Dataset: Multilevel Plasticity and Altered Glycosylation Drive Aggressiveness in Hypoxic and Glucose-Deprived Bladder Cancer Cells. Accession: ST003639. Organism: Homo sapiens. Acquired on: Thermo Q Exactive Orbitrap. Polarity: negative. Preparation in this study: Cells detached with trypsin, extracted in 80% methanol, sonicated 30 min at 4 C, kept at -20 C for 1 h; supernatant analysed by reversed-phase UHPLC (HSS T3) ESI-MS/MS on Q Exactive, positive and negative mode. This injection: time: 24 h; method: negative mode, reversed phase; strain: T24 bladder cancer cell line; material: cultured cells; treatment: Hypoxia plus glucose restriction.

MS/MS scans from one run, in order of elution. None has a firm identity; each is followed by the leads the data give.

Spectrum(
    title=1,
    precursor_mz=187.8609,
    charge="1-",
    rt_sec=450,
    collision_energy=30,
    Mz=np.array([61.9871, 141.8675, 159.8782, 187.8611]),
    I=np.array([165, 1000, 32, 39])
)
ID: Reads as inorganic or metal-containing ion.

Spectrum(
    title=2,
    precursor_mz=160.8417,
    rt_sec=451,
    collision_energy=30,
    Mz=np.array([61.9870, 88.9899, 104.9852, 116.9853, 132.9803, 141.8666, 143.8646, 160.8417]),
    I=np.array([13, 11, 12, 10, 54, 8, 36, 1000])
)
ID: Reads as inorganic or metal-containing ion.

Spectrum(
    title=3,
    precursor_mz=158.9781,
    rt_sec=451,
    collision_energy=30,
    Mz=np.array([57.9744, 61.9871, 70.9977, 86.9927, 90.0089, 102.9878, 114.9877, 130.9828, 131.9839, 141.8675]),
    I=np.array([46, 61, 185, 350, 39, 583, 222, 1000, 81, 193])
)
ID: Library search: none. No formula scored well. Precursor loses CO to 130.9828, CO2 to 114.9877.

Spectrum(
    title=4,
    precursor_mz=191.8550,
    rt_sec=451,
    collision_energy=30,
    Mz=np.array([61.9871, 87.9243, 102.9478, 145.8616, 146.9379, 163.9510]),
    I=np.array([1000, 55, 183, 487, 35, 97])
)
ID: Reads as inorganic or metal-containing ion. The spectrum may be mixed.

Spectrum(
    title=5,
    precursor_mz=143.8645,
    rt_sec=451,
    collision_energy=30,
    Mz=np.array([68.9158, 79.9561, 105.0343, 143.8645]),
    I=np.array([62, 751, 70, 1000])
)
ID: Reads as inorganic or metal-containing ion. A better scan would help confirm this.

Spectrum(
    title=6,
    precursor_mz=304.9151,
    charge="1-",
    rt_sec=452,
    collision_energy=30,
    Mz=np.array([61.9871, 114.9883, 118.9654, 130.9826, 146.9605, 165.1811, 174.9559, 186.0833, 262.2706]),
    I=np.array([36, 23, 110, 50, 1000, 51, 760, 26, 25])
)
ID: Reads as inorganic or metal-containing ion.

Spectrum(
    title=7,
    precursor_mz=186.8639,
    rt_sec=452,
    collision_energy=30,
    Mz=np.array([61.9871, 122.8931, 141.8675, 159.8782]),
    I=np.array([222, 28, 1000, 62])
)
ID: Reads as inorganic or metal-containing ion.

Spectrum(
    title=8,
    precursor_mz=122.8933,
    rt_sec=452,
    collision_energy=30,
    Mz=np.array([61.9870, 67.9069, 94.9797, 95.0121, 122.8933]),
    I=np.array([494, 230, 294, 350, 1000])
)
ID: Reads as inorganic or metal-containing ion.
